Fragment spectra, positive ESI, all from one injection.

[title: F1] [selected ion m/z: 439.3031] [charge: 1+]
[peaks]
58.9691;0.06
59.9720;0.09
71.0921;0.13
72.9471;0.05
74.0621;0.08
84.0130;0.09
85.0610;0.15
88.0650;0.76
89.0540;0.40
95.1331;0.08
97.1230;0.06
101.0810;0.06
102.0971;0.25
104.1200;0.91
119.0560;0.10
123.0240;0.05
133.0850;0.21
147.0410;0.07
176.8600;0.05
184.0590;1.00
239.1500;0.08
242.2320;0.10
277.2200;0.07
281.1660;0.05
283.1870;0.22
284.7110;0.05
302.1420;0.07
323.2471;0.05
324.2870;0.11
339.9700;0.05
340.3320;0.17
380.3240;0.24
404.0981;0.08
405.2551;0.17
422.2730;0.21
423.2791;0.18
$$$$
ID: Ion formula C23H44NaO6+; adduct and structure open. A better scan would help confirm this. Much of the strong signal is not assigned to this ion. RT 15.3 min.

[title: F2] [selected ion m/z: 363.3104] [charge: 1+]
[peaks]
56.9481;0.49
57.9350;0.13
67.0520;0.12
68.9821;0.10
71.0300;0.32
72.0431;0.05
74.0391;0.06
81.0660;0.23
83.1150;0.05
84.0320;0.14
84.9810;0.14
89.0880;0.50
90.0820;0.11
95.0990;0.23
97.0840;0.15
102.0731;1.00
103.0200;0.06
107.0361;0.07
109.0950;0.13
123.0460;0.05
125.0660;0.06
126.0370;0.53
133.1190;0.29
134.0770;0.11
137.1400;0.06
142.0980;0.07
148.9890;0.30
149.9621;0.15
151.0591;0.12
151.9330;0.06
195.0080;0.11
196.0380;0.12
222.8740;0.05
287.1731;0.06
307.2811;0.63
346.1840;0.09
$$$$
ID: Ion formula C20H43O5+; adduct and structure open. A better scan would help confirm this. Much of the strong signal is not assigned to this ion. RT 15.3 min.

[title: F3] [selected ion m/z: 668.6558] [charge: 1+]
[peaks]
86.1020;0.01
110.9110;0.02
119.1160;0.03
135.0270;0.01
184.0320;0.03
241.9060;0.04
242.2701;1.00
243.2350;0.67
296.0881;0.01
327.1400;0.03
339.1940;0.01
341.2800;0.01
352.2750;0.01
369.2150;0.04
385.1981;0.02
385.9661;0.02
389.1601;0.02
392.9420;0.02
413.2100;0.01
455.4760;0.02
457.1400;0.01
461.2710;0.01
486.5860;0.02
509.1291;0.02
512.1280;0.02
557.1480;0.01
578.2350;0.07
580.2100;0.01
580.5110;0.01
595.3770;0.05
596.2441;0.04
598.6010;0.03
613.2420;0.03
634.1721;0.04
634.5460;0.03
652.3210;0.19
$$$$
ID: Ion formula probably C42H86NO4+. Much of the strong signal is not assigned to this ion. RT 15.4 min.

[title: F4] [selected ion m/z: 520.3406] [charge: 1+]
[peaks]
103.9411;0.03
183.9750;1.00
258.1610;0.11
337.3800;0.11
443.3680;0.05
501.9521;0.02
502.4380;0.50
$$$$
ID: Ion formula probably C26H51NO7P+. A better scan would help confirm this. RT 15.4 min.

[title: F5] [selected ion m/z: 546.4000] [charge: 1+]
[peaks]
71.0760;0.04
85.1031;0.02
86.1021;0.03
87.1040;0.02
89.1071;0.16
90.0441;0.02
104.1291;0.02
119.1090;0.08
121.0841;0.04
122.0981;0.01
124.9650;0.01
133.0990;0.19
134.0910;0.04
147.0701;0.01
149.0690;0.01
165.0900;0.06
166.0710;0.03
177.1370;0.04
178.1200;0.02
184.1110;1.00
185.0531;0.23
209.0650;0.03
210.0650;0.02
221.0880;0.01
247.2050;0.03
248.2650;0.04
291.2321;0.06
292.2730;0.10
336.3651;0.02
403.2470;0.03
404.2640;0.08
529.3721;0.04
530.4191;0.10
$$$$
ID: Ion formula probably C29H56NO8+. A better scan would help confirm this. (p = 0.72). RT 15.4 min.
Annotated peaks: 165.0900: C10H13O2+; 184.1110: C13H14N+; 291.2321: C19H31O2+; 404.2640: C20H38NO7+

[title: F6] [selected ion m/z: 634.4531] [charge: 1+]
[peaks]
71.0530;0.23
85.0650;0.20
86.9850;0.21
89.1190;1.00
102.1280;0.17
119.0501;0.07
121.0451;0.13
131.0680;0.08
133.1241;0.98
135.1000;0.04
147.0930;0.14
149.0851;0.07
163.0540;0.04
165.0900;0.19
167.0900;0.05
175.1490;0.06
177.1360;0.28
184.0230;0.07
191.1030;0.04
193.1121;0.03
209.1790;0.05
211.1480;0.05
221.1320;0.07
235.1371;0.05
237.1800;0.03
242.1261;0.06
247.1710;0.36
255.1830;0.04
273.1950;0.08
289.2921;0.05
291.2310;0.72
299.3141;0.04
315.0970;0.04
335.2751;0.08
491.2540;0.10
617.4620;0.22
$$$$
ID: Ion formula C33H64NO10+; adduct and structure open. A better scan would help confirm this. Much of the strong signal is not assigned to this ion. RT 15.4 min.

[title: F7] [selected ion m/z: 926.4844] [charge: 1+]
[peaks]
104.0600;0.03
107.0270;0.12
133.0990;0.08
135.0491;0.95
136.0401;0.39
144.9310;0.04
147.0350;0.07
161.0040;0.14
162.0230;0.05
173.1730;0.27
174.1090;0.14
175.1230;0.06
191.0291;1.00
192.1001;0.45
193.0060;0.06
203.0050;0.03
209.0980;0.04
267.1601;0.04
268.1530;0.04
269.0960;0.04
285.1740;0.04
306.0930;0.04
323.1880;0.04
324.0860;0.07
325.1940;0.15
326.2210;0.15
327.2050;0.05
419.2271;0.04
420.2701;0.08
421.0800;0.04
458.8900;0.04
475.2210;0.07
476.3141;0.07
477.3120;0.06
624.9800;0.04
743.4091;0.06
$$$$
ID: Ion formula C57H68NO10+; adduct and structure open. A better scan would help confirm this. RT 15.4 min.

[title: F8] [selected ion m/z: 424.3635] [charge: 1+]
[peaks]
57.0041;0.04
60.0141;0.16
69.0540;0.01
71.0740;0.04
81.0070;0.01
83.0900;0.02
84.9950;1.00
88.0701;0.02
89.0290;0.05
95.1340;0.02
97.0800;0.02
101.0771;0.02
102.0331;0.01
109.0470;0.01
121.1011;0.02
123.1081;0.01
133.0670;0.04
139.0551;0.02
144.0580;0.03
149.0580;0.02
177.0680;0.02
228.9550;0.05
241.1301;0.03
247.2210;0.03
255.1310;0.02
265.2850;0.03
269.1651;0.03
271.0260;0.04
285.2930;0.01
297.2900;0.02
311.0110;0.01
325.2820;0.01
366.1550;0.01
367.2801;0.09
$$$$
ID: Ion formula C22H50NO6+; adduct and structure open. A better scan would help confirm this. Much of the strong signal is not assigned to this ion. RT 15.4 min.

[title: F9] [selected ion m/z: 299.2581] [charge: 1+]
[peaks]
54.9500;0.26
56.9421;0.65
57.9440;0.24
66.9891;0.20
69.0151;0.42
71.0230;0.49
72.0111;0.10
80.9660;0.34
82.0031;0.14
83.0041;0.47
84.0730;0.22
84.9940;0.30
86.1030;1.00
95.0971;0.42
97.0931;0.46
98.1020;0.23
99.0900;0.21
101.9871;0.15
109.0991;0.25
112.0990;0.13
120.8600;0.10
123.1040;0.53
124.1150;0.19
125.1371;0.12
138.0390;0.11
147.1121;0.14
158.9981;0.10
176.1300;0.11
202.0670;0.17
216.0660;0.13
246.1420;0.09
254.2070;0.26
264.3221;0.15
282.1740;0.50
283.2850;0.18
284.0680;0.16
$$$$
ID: Ion formula probably C18H35O3+. This ion alone may not settle the call. Much of the strong signal is not assigned to this ion. RT 15.4 min.

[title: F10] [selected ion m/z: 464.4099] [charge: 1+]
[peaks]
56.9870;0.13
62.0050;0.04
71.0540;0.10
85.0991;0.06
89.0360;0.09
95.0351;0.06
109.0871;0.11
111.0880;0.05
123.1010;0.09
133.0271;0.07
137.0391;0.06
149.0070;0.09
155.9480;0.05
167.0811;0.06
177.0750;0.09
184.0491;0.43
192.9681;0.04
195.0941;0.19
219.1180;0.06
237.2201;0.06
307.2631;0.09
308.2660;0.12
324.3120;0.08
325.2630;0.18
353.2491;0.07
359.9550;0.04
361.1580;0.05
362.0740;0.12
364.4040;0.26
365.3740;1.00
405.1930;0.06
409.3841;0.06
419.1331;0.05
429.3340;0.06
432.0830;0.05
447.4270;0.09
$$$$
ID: Ion formula probably C29H54NO3+. Much of the strong signal is not assigned to this ion. RT 15.4 min.

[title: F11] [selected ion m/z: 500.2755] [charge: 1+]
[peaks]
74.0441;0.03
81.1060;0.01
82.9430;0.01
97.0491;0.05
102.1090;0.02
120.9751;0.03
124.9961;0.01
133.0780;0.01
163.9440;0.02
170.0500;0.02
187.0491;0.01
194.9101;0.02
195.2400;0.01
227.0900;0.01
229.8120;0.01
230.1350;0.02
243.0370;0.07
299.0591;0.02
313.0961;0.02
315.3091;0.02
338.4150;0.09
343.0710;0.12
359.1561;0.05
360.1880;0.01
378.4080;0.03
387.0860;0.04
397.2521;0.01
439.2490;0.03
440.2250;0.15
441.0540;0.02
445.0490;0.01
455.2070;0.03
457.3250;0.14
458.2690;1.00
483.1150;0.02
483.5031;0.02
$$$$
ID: Ion formula probably C23H44NNaO7P+. A better scan would help confirm this. RT 15.4 min.

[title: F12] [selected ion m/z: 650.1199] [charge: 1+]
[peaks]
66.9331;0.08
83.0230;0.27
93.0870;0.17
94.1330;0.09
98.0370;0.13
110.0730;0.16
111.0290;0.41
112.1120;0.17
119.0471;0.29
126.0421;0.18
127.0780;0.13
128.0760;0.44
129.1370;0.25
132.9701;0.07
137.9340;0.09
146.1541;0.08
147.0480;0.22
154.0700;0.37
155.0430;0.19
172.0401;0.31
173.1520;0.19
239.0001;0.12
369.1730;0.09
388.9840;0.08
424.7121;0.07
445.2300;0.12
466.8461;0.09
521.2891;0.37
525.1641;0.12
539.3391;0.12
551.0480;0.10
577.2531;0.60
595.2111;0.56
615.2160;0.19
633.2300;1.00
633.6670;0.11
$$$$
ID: Unassigned. RT 15.4 min.

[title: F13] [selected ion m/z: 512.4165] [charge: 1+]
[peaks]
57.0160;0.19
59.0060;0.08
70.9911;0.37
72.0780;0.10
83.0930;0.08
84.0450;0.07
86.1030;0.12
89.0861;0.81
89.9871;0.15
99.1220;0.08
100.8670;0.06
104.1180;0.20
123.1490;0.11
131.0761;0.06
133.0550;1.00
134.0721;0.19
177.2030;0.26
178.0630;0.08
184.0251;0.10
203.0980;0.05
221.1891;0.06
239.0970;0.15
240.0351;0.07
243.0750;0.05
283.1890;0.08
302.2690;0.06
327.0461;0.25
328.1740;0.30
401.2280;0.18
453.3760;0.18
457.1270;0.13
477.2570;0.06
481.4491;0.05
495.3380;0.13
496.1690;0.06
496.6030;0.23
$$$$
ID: Ion formula C26H58NO8+; adduct and structure open. A better scan would help confirm this. Much of the strong signal is not assigned to this ion. RT 15.4 min.

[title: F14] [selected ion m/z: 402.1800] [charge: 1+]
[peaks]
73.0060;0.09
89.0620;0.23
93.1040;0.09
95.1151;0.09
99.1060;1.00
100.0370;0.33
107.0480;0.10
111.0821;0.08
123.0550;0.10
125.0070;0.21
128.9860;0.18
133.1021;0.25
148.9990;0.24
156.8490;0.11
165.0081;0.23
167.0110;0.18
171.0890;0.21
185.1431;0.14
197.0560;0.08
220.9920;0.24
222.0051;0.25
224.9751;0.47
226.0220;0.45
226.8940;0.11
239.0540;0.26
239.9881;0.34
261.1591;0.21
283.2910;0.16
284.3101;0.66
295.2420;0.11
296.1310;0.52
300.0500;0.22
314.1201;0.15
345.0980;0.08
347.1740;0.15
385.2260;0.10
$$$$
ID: Mass differences fit C2H8NO4P to 261.1591. RT 15.4 min.

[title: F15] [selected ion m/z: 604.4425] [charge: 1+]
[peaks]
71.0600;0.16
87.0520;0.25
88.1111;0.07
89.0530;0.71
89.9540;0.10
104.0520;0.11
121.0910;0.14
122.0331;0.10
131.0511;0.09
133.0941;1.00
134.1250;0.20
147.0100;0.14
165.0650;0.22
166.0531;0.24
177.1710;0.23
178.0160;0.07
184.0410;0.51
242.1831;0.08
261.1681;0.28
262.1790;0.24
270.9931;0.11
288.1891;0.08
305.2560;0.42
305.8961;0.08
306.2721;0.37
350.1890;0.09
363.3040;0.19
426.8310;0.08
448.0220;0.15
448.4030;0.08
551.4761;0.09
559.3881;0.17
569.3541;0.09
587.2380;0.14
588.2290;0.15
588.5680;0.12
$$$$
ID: Ion formula C32H62NO9+; adduct and structure open. A better scan would help confirm this. Much of the strong signal is not assigned to this ion. RT 15.4 min.

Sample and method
Sample origin: Homo sapiens
Instrument: Orbitrap Eclipse
Run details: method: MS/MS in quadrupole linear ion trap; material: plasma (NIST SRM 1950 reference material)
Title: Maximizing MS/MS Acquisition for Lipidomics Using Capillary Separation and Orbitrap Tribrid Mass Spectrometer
